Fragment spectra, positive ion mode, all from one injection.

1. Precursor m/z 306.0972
{"Mz": [137.0621,149.0822,162.0558,176.0706,187.0643,188.0697,191.0910,199.0694,232.1324,233.0689,234.0745,260.0903,262.0841,304.1162], "ab": [9.8,5.8,7.6,5.7,7.8,9.4,4.9,4.9,6.3,100.0,15.8,10.7,4.9,5.0], "ann": ["","","C9H8NO2+","C10H10NO2+","","C11H10NO2+","","","","C12H11NO4+•","","","",""]}
What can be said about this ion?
Ion formula probably C15H16NO6+. This scan alone may not settle the call. Retention time: 233 s.
Possible structures for C15H15NO6 [M+H]+ (probability): CCC(=O)Oc1ccc(CC(=NO)c2ccc(O)cc2O)o1: 10%; CCC(=O)Oc1ccc(C=C(NO)c2ccc(O)cc2O)o1: 7%; none of these: 83%

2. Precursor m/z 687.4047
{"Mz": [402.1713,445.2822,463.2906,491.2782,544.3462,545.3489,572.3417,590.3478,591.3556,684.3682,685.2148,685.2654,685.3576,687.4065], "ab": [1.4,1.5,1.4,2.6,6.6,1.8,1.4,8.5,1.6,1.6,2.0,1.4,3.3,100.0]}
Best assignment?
The ion is C33H56N6NaO8+. This ion alone may not settle the call. Retention time: 293 s.

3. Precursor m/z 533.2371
{"Mz": [109.0281,120.0836,147.0428,149.0608,161.0576,187.0680,213.0913,293.1551,294.1567,311.1638,329.1744,330.1791,531.2094,531.2507], "ab": [4.6,5.0,12.6,4.7,5.1,4.7,9.7,15.0,5.0,8.1,100.0,17.6,5.1,6.7], "ann": ["C6H5O2+","","","C9H9O2+","","","C14H13O2+","","","C20H23O3+","C20H25O4+","","",""]}
Identity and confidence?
Ion formula probably C28H37O10+. This scan alone may not settle the call. Retention time: 293 s.

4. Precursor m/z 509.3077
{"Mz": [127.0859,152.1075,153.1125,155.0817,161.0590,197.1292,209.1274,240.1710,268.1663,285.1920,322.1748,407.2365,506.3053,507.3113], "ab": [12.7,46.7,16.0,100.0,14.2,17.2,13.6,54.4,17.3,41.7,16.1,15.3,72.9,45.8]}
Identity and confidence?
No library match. No confident formula. Fragments with one fitting formula: 155.0817 C7H11N2O2+, 152.1075 C9H14NO+. Retention time: 246 s.

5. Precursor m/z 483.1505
{"Mz": [129.0536,132.1034,135.0412,145.0251,163.0385,164.0416,166.0840,197.1274,232.1069,247.0637,352.1343,439.1553,480.1890,481.1888], "ab": [7.3,6.0,9.5,5.8,100.0,7.8,6.4,11.8,6.3,7.5,6.3,6.1,10.1,12.5], "ann": ["","","","","C9H7O3+","","","","","","","","",""]}
Best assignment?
Ion formula probably C22H27O12+. This scan alone may not settle the call. Retention time: 190 s.

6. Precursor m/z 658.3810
{"Mz": [70.0669,157.0460,158.1166,217.1325,218.1407,229.1543,230.1578,245.1250,283.1633,284.1628,473.2713,474.2800,656.3181], "ab": [9.0,4.5,6.9,16.7,4.8,100.0,18.2,6.3,18.6,7.1,6.1,4.8,5.3], "ann": ["","C2H9N2O6+","","C11H15N5+•","C11H16N5+","C11H21N2O3+","","C9H17N4O4+","","","","C22H40N3O8+",""]}
Annotation?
Ion C34H52N5O8+, likely [M+H]+ of C34H51N5O8; structure open. Retention time: 316 s.

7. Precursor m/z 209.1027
{"Mz": [83.0609,124.0866,135.0527,137.0585,145.0608,146.0609,152.0820,153.0867,209.1038], "ab": [10.4,31.9,4.0,21.7,4.5,5.3,100.0,4.0,24.9], "ann": ["C4H7N2+","C6H10N3+","","C6H7N3O+•","","","C7H10N3O+","","C9H13N4O2+ (precursor)"]}
Identity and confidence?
Tentatively 8-methylcaffeine, Cc1nc2c(c(=O)n(C)c(=O)n2C)n1C (C9H12N4O2, [M+H]+). Class: Imidazopyrimidines. Retention time: 183 s.
Possible structures for C9H12N4O2 [M+H]+ (probability): 8-methylcaffeine, Cc1nc2c(c(=O)n(C)c(=O)n2C)n1C: 65%; none of these: 35%

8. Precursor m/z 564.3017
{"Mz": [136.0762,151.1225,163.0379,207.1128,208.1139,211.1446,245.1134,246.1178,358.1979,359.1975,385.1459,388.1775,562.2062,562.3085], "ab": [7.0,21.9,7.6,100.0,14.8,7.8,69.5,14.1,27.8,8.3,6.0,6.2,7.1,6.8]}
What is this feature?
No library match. No confident formula. Fragments with one fitting formula: 151.1225 C9H15N2+, 136.0762 C8H10NO+. Retention time: 285 s.

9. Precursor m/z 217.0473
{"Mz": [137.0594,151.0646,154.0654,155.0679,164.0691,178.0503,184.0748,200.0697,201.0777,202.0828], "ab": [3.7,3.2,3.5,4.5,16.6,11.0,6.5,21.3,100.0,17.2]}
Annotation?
Ion formula probably C10H10NaO4+. This ion alone may not settle the call. Much of the strong signal is not assigned to this ion. Retention time: 53 s.

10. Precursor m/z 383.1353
{"Mz": [112.1118,120.0824,160.0552,161.0603,163.0382,163.0747,164.0832,166.0908,177.0498,191.0702,192.0759,309.0737,338.1332,381.1504], "ab": [3.9,7.2,4.2,4.4,8.2,22.7,5.6,3.9,4.1,100.0,12.2,3.9,4.4,3.8], "ann": ["","","","C10H9O2+","C9H7O3+","C10H11O2+","","","","C11H11O3+","","","",""]}
Identity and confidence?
Ion formula probably C18H23O9+. This scan alone may not settle the call. Retention time: 237 s.
Possible structures for C18H22O9 [M+H]+ (probability): Ethyl chlorogenate, CCOC(=O)C1(O)CC(O)C(O)C(OC(=O)C=Cc2ccc(O)c(O)c2)C1: 24%; Ethyl 4-O-caffeoylquinate, CCOC(=O)C1(O)CC(O)C(OC(=O)C=Cc2ccc(O)c(O)c2)C(O)C1: 3%; none of these: 73%

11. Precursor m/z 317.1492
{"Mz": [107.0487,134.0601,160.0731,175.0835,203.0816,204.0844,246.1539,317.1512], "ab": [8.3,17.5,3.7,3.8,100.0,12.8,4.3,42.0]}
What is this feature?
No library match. Tentative formulas, best first: C17H21N2O4+ (score 0.79, explains 79%). The first would be C17H20N2O4 as [M+H]+. If C17H21N2O4+: assigned ions: 203.0816 C11H11N2O2+, 134.0601 C8H8NO+, 107.0487 C7H7O+. Retention time: 309 s.

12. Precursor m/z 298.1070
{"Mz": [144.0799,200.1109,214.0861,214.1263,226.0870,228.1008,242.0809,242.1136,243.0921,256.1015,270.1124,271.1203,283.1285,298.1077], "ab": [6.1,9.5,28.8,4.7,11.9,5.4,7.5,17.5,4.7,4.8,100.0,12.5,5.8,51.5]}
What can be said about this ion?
Reads as metal adduct ion. Retention time: 43 s.

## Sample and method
Source given for the study: food metagenome
MS platform: maXis
Material: food and beverage
Method: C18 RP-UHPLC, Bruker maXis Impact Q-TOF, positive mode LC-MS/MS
Extract: ethanol
Title: Global Foodomics dataset 3500
MassIVE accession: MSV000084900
